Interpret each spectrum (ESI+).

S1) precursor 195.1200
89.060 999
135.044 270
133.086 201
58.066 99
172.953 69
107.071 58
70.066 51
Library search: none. No confident formula. RT = 0.6 min

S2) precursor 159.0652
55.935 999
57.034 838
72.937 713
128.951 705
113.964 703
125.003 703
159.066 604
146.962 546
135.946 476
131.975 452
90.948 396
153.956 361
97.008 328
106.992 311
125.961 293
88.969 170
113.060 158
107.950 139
Best ion formula, uncertain: C7H11O4+. A better scan would help confirm this. Some main peaks are unassigned, so the spectrum may be mixed. RT = 0.6 min

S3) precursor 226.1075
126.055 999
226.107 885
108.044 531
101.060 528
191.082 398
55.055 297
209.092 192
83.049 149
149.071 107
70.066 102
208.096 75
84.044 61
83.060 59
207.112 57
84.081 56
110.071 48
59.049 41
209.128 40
Ion C11H16NO4+, likely [M+H]+ of C11H15NO4; structure open. RT = 0.4 min.
Peak assignments: m/z 226.107 C11H16NO4+ (precursor); m/z 208.096 C11H14NO3+ (loss of H2O); m/z 126.055 C6H8NO2+ (loss of C5H8O2); m/z 108.044 C6H6NO+ (loss of C5H10O3); m/z 101.060 C5H9O2+ (loss of C6H7NO2); m/z 84.081 C5H10N+ (loss of C6H6O4); m/z 84.044 C4H6NO+ (loss of C7H10O3); m/z 83.049 C5H7O+ (loss of C6H9NO3); m/z 70.066 C4H8N+ (loss of C7H8O4); m/z 59.049 C3H7O+ (loss of C8H9NO3); m/z 55.055 C4H7+ (loss of C7H9NO4)

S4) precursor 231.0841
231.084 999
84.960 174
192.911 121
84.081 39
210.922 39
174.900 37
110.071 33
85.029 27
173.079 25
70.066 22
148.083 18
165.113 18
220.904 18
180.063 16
Reads as inorganic or metal-containing ion. RT = 0.6 min

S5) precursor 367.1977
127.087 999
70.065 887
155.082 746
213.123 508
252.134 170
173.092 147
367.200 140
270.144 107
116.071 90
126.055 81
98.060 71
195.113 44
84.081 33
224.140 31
[M+H]+ of C17H26N4O5; a weak lead is NCC(=O)N1CCCC1C(=O)N1CCCC1C(=O)N1CCCC1C(=O)O or something close to it. Likely class: Polypeptides. RT = 0.4 min.
Chance of each structure for C17H26N4O5 [M+H]+: 65% NCC(=O)N1CCCC1C(=O)N1CCCC1C(=O)N1CCCC1C(=O)O; 35% none of these
Peak assignments: m/z 367.200 C17H27N4O5+ (precursor); m/z 270.144 C12H20N3O4+ (loss of C5H7NO); m/z 252.134 C12H18N3O3+ (loss of C5H9NO2); m/z 213.123 C10H17N2O3+ (loss of C7H10N2O2); m/z 195.113 C10H15N2O2+ (loss of C7H12N2O3); m/z 173.092 C7H13N2O3+ (loss of C10H14N2O2); m/z 155.082 C7H11N2O2+; m/z 127.087 C6H11N2O+; m/z 126.055 C6H8NO2+; m/z 116.071 C5H10NO2+; m/z 98.060 C5H8NO+; m/z 70.065 C4H8N+

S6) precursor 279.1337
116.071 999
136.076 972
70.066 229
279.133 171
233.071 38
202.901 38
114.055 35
Likely tyrosyl-proline, NC(Cc1ccc(O)cc1)C(=O)N1CCCC1C(=O)O or a close isomer (C14H18N2O4, [M+H]+). Likely class: Carboxylic acids and derivatives. RT = 0.6 min.
Chance of each structure for C14H18N2O4 [M+H]+: 79% tyrosyl-proline, NC(Cc1ccc(O)cc1)C(=O)N1CCCC1C(=O)O; 21% none of these
Peak assignments: m/z 279.133 C14H19N2O4+ (precursor); m/z 136.076 C8H10NO+ (loss of C6H9NO3); m/z 116.071 C5H10NO2+ (loss of C9H9NO2); m/z 70.066 C4H8N+

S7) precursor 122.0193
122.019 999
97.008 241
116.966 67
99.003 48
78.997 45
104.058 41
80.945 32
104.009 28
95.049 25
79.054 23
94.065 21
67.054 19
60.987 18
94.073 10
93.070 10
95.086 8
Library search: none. No confident formula. Precursor loses H2O to 104.009. RT = 0.6 min

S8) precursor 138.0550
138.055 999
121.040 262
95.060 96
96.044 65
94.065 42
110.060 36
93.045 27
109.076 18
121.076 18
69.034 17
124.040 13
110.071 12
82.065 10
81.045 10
Best ion formula, uncertain: C7H8NO2+. RT = 0.3 min

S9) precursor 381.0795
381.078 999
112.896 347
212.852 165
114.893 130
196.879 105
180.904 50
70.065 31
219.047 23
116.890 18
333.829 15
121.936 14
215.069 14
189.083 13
Reads as inorganic or metal-containing ion. RT = 0.3 min

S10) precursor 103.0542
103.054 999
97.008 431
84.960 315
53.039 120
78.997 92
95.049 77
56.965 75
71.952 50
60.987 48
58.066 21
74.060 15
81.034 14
Ion formula C8H7+; adduct and structure open. A better scan would help confirm this. RT = 0.5 min

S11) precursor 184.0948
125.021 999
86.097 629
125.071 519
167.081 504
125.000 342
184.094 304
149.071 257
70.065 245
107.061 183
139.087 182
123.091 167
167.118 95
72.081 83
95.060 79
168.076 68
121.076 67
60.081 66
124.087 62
Ion formula C7H15NNaO3+; adduct and structure open. A better scan would help confirm this. RT = 0.2 min

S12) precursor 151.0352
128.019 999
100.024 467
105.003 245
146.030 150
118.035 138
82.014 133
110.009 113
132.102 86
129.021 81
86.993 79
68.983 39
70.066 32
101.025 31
Reads as magnesium adduct ion (MgC5H7N2O2+). RT = 0.2 min

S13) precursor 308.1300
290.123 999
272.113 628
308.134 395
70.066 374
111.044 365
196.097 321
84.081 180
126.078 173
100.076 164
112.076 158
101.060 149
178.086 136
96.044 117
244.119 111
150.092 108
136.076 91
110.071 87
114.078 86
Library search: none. No confident formula. Fragments with one fitting formula: 150.092 C9H12NO+, 136.076 C8H10NO+, 112.076 C6H10NO+, 111.044 C6H7O2+, 101.060 C5H9O2+, 100.076 C5H10NO+, 96.044 C5H6NO+, 84.081 C5H10N+, 70.066 C4H8N+. Often a marker: 84.081 (lysine or pipecolate immonium), 70.066 (proline immonium); isomers are possible. RT = 0.4 min

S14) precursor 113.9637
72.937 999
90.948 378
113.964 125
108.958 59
Reads as iron adduct ion (FeC2H4NO+). RT = 0.5 min

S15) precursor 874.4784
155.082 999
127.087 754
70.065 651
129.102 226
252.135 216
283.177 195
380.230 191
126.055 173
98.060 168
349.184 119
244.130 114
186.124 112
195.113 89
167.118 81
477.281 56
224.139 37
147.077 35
Ion C40H64N11O11+, likely [M+H]+ of C40H63N11O11; structure open. RT = 0.5 min.
Chance of each structure for C40H63N11O11 [M+H]+: 14% NCCCCC(NC(=O)CNC(=O)C1CCCN1C(=O)C1CCCN1C(=O)C1CCCN1C(=O)C1CCCN1C(=O)CN)C(=O)N1CCCC1C(=O)NC(CCC(N)=O)C(=O)O (in silico); 86% none of these
Peak assignments: m/z 283.177 C13H23N4O3+; m/z 252.135 C12H18N3O3+; m/z 195.113 C10H15N2O2+; m/z 186.124 C8H16N3O2+; m/z 167.118 C9H15N2O+; m/z 155.082 C7H11N2O2+; m/z 129.102 C6H13N2O+; m/z 127.087 C6H11N2O+; m/z 126.055 C6H8NO2+; m/z 98.060 C5H8NO+; m/z 70.065 C4H8N+

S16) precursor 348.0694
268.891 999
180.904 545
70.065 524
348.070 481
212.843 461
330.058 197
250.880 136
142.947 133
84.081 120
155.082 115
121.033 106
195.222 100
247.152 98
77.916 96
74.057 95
Ion formula C10H15N5O7P+; adduct and structure open. A better scan would help confirm this. Some main peaks are unassigned, so the spectrum may be mixed. RT = 0.3 min

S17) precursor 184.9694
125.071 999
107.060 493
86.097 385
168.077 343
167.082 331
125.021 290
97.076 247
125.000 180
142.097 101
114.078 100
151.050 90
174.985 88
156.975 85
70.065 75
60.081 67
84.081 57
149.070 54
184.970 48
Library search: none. No confident formula. RT = 0.2 min

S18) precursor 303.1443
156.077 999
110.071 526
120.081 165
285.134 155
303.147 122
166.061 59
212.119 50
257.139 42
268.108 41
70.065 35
[M+H]+ of C15H18N4O3; a weak lead is Phe-his, NC(Cc1ccccc1)C(=O)NC(Cc1cnc[nH]1)C(=O)O or something close to it. Likely class: Carboxylic acids and derivatives. RT = 0.4 min.
Chance of each structure for C15H18N4O3 [M+H]+: 69% Phe-his, NC(Cc1ccccc1)C(=O)NC(Cc1cnc[nH]1)C(=O)O; 5% NC(Cc1ccccc1)C(=O)C(c1cnc[nH]1)C(N)C(=O)O; 26% none of these
Peak assignments: m/z 303.147 C15H19N4O3+ (precursor); m/z 285.134 C15H17N4O2+ (loss of H2O); m/z 268.108 C15H14N3O2+ (loss of H2O + NH3); m/z 257.139 C14H17N4O+ (loss of CH2O2); m/z 212.119 C13H14N3+ (loss of C2H5NO3); m/z 166.061 C7H8N3O2+ (loss of C8H11NO); m/z 156.077 C6H10N3O2+ (loss of C9H9NO); m/z 120.081 C8H10N+ (loss of C7H9N3O3); m/z 110.071 C5H8N3+ (loss of C10H11NO3)

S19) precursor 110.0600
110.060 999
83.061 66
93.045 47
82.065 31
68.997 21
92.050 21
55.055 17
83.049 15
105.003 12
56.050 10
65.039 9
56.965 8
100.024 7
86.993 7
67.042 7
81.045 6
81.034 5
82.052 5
Best ion formula, uncertain: C6H8NO+. RT = 0.3 min

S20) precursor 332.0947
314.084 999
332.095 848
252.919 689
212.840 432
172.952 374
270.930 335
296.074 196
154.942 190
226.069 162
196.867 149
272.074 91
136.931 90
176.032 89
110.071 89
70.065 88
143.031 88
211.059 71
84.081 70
Ion C11H19NNaO9+, likely [M+Na]+ of C11H19NO9; structure open. RT = 0.3 min

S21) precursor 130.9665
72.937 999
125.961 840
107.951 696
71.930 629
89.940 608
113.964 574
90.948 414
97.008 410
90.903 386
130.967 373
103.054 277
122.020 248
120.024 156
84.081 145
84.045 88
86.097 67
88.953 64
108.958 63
Reads as iron adduct ion (FeC2H5NO2+). RT = 0.6 min

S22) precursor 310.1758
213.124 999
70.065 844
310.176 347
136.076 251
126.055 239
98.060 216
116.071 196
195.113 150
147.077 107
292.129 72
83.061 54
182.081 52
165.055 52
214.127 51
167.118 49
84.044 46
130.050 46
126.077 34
Likely Pro-Pro-Pro, O=C(O)C1CCCN1C(=O)C1CCCN1C(=O)C1CCCN1 or a close isomer (C15H23N3O4, [M+H]+). Likely class: Polypeptides. RT = 0.4 min.
Chance of each structure for C15H23N3O4 [M+H]+: 70% Pro-Pro-Pro, O=C(O)C1CCCN1C(=O)C1CCCN1C(=O)C1CCCN1; 30% none of these
Peak assignments: m/z 310.176 C15H24N3O4+ (precursor); m/z 213.124 C10H17N2O3+ (loss of C5H7NO); m/z 195.113 C10H15N2O2+ (loss of C5H9NO2); m/z 182.081 C9H12NO3+ (loss of C6H12N2O); m/z 167.118 C9H15N2O+ (loss of C6H9NO3); m/z 165.055 C9H9O3+ (loss of C6H15N3O); m/z 147.077 C5H11N2O3+ (loss of C10H13NO); m/z 136.076 C8H10NO+ (loss of C7H14N2O3); m/z 130.050 C5H8NO3+ (loss of C10H16N2O); m/z 126.055 C6H8NO2+ (loss of C9H16N2O2); m/z 116.071 C5H10NO2+ (loss of C10H14N2O2); m/z 98.060 C5H8NO+; m/z 84.044 C4H6NO+; m/z 83.061 C4H7N2+; m/z 70.065 C4H8N+

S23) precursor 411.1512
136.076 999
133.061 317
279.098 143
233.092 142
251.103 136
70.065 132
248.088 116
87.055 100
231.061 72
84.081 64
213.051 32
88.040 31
[M+H]+ of C17H22N4O8; a weak lead is Tyr-Asp-Asn, NC(=O)CC(NC(=O)C(CC(=O)O)NC(=O)C(N)Cc1ccc(O)cc1)C(=O)O or something close to it. Likely class: Polypeptides. RT = 0.4 min.
Chance of each structure for C17H22N4O8 [M+H]+: 52% Tyr-Asp-Asn, NC(=O)CC(NC(=O)C(CC(=O)O)NC(=O)C(N)Cc1ccc(O)cc1)C(=O)O; 48% none of these
Peak assignments: m/z 279.098 C13H15N2O5+ (loss of C4H8N2O3); m/z 251.103 C12H15N2O4+ (loss of C5H8N2O4); m/z 248.088 C8H14N3O6+ (loss of C9H9NO2); m/z 233.092 C12H13N2O3+ (loss of C5H10N2O5); m/z 231.061 C8H11N2O6+ (loss of C9H12N2O2); m/z 136.076 C8H10NO+; m/z 133.061 C4H9N2O3+; m/z 87.055 C3H7N2O+; m/z 84.081 C5H10N+; m/z 70.065 C4H8N+

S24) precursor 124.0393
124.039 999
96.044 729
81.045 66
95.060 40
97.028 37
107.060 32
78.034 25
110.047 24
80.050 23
Ion C6H6NO2+, likely [M+H]+ of C6H5NO2; structure open. RT = 0.3 min.
Chance of each structure for C6H5NO2 [M+H]+: 6% 5-iminocyclohex-3-ene-1,2-dione, N=C1C=CC(=O)C(=O)C1; 6% 6-iminocyclohex-3-ene-1,2-dione, N=C1CC=CC(=O)C1=O; 88% none of these
Peak assignments: m/z 124.039 C6H6NO2+ (precursor); m/z 97.028 C5H5O2+ (loss of HCN); m/z 96.044 C5H6NO+ (loss of CO)

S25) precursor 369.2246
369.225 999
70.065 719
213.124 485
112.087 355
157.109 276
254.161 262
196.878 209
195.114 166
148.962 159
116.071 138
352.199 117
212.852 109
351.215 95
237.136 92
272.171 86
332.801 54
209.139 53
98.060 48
Likely H-arg-pro-pro-oh sulfate salt, NC(N)=NCCCC(N)C(=O)N1CCCC1C(=O)N1CCCC1C(=O)O or a close isomer (C16H28N6O4, [M+H]+). RT = 0.3 min.
Chance of each structure for C16H28N6O4 [M+H]+: 75% H-arg-pro-pro-oh sulfate salt, NC(N)=NCCCC(N)C(=O)N1CCCC1C(=O)N1CCCC1C(=O)O; 25% none of these
Peak assignments: m/z 369.225 C16H29N6O4+ (precursor); m/z 352.199 C16H26N5O4+ (loss of NH3); m/z 351.215 C16H27N6O3+ (loss of H2O); m/z 272.171 C11H22N5O3+ (loss of C5H7NO); m/z 254.161 C11H20N5O2+ (loss of C5H9NO2); m/z 237.136 C13H19NO3+•; m/z 213.124 C10H17N2O3+ (loss of C6H12N4O); m/z 209.139 C10H17N4O+ (loss of C6H12N2O3); m/z 195.114 C10H15N2O2+ (loss of C6H14N4O2); m/z 157.109 C6H13N4O+; m/z 116.071 C5H10NO2+; m/z 112.087 C5H10N3+; m/z 98.060 C5H8NO+; m/z 70.065 C4H8N+

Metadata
Species: Homo sapiens
Mass spectrometer: Q Exactive
Sample: material: saliva; extract: 80% methanol; time: 10:00 h
Title: SEED - Saliva Dataset
Tags: saliva, human, SEED
